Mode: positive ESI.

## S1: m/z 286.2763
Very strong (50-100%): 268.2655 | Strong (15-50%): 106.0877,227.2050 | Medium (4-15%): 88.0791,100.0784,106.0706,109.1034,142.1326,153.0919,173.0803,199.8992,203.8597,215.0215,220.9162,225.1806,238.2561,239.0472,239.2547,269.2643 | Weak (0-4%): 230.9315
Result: Ion C17H36NO2+, likely [M+H]+ of C17H35NO2; structure open. Estimated probability 0.83. tR 313 s.
Assigned peaks: 268.2655 C17H34NO+ | 106.0877 C4H12NO2+

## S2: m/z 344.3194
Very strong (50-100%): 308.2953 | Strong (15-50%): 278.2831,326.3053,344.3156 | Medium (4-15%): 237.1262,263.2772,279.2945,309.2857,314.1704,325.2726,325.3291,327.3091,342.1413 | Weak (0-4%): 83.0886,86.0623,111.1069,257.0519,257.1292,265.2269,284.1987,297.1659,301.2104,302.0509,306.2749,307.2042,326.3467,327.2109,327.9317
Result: Tentative composition C20H42NO3+. Estimated probability 0.86. tR 322 s.
Assigned peaks: 344.3156 C20H42NO3+ (precursor) | 326.3053 C20H40NO2+ | 308.2953 C20H38NO+ | 278.2831 C19H36N+

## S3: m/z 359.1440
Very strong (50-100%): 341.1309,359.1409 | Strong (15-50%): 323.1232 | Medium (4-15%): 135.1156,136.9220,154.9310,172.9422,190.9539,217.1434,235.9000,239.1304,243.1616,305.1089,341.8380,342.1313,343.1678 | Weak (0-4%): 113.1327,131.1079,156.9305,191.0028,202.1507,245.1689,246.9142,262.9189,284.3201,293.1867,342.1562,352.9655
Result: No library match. No confident formula. Losses from the precursor: H2O to 341.1309, 2 H2O to 323.1232. tR 325 s.

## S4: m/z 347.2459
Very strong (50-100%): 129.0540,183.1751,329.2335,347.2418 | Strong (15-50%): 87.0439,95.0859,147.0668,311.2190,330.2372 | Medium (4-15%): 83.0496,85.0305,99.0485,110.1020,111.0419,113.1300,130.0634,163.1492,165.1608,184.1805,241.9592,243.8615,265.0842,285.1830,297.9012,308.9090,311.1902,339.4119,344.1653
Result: Ion C18H35O6+, likely [M+H]+ of C18H34O6; structure open. This scan alone may not settle the call. Estimated probability 0.83. tR 341 s.
Candidates for C18H34O6 [M+H]+, with the chance of each: 39% Sorbitan monolaurate, CCCCCCCCCCCC(=O)OCC(O)C1OCC(O)C1O | 3% CC(C)CCCCCCCCC(=O)OC(CO)C1OCC(O)C1O | 58% none of these
Assigned peaks: 347.2418 C18H35O6+ (precursor) | 329.2335 C18H33O5+ | 311.2190 C18H31O4+ | 183.1751 C12H23O+ | 163.1492 C12H19+ | 147.0668 C6H11O4+ | 129.0540 C6H9O3+ | 95.0859 C7H11+ | 87.0439 C4H7O2+ | 83.0496 C5H7O+

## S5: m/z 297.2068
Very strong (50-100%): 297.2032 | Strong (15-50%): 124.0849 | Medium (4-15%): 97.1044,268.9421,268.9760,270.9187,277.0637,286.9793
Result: Tentative composition C15H30NaO4+. Another ion of the same compound would help confirm this. tR 344 s.

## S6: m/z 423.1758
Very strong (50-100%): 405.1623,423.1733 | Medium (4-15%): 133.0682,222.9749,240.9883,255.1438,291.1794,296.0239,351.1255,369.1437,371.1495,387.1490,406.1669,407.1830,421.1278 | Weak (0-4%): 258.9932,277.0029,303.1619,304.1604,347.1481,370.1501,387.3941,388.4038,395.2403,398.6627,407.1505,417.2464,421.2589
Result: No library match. Formula candidates: C18H28N2NaO8+, score 0.14. Losses from the precursor: H2O to 405.1623, 3 H2O to 369.1437. tR 348 s.

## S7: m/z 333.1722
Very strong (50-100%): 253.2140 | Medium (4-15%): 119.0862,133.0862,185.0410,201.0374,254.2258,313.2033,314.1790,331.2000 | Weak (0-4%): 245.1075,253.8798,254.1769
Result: Tentatively C12-ae1s (tentative), CCCCCCCCCCCCOCCOS(=O)(=O)O or a related isomer (C14H30O5S, [M+Na]+). This scan alone may not settle the call. Estimated probability 0.59. tR 350 s.
Candidates for C14H30O5S [M+Na]+, with the chance of each: 59% C12-ae1s (tentative), CCCCCCCCCCCCOCCOS(=O)(=O)O | 41% none of these
Assigned peaks: 253.2140 C14H30NaO2+ | 133.0862 C6H13O3+ | 119.0862 C9H11+

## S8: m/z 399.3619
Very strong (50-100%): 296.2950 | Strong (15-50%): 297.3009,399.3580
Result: Likely pendecamaine, CCCCCCCCCCCCCCCC(=O)NCCC[N+](C)(C)CC(=O)[O-] or a close isomer (C23H46N2O3, [M+H]+). Estimated probability 0.80. tR 350 s.
Candidates for C23H46N2O3 [M+H]+, with the chance of each: 80% pendecamaine, CCCCCCCCCCCCCCCC(=O)NCCC[N+](C)(C)CC(=O)[O-] | 20% none of these
Assigned peaks: 399.3580 C23H47N2O3+ (precursor) | 296.2950 C19H38NO+

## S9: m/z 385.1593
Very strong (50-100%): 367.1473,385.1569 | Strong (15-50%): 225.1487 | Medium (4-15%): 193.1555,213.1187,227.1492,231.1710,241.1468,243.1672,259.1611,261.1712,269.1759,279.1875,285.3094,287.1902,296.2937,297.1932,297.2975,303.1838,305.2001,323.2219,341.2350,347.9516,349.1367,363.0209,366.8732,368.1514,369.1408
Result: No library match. Formula candidates: C21H25N2O3S+, score 0.51. Top candidate: [M+H]+ of C21H24N2O3S. Assuming C21H25N2O3S+: fragment formulas: 367.1473 C21H23N2O2S+, 349.1367 C21H21N2OS+, 305.2001 C21H25N2+, 303.1838 C21H23N2+, 297.1932 C19H25N2O+, 279.1875 C19H23N2+, 225.1487 C13H21O3+. Losses from the precursor: H2O to 367.1473, 2 H2O to 349.1367, SO3 to 305.2001. tR 352 s.

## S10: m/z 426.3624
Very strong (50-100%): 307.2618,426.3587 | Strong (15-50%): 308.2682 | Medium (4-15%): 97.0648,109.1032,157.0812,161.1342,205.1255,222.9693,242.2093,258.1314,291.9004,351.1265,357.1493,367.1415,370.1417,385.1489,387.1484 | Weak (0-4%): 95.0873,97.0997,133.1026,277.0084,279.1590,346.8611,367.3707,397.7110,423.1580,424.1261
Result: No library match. Formula candidates: C25H48NO4+, score 0.16. Small ions: 109.1032 C8H13+. tR 352 s.

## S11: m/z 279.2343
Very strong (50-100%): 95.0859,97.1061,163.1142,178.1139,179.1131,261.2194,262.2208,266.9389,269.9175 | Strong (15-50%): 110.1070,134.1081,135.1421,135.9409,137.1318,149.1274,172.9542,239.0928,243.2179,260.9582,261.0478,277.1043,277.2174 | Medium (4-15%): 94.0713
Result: Composition C18H31O2+; not identified further. This scan alone may not settle the call. Much of the strong signal is not assigned to this ion. tR 356 s.

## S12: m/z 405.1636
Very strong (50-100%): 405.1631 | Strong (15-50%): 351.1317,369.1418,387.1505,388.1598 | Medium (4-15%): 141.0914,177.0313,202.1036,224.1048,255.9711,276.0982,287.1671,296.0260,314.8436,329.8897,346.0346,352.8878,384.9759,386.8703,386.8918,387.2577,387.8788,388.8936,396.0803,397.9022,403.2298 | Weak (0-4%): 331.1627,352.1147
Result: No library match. Formula candidates: C18H26N2NaO7+, score 0.24. Losses from the precursor: H2O to 387.1505, 2 H2O to 369.1418, 3 H2O to 351.1317. tR 356 s.

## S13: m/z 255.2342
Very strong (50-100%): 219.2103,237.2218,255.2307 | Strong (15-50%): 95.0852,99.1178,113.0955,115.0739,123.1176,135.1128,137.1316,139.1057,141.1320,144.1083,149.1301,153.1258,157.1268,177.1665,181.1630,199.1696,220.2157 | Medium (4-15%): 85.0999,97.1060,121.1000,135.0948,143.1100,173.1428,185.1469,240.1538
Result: Tentative composition C16H31O2+. Estimated probability 0.86. tR 358 s.
Assigned peaks: 255.2307 C16H31O2+ (precursor) | 237.2218 C16H29O+ | 219.2103 C16H27+ | 199.1696 C12H23O2+ | 153.1258 C10H17O+ | 137.1316 C10H17+ | 123.1176 C9H15+ | 121.1000 C9H13+ | 115.0739 C6H11O2+ | 113.0955 C7H13O+ | 99.1178 C7H15+ | 95.0852 C7H11+ | 85.0999 C6H13+

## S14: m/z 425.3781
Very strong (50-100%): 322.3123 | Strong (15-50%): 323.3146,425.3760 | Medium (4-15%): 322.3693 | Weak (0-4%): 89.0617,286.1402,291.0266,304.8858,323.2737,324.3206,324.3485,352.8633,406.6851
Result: Tentatively CCCCCCCCC=CCCCCCCCC(=O)NCCC[N+](C)(C)CC(=O)[O-] or a related isomer (C25H48N2O3, [M+H]+). Estimated probability 0.66. tR 360 s.
Candidates for C25H48N2O3 [M+H]+, with the chance of each: 66% CCCCCCCCC=CCCCCCCCC(=O)NCCC[N+](C)(C)CC(=O)[O-] | 34% none of these
Assigned peaks: 425.3760 C25H49N2O3+ (precursor) | 322.3123 C21H40NO+

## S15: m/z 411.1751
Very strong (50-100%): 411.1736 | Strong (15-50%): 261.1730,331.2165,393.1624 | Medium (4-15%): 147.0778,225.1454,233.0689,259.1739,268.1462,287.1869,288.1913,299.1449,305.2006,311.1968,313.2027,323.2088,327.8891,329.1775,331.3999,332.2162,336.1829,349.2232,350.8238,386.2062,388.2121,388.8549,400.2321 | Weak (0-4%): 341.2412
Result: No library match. No confident formula. Losses from the precursor: H2O to 393.1624, SO3 to 331.2165. tR 361 s.

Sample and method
Organism or sample type: Homo sapiens
Instrument: maXis
Clinical group: healthy
Material: facial skin swab
Method: C18 reverse phase, ESI positive, maXis
Extract: ethanol-water 1:1
Data set: Shiseido skin samples
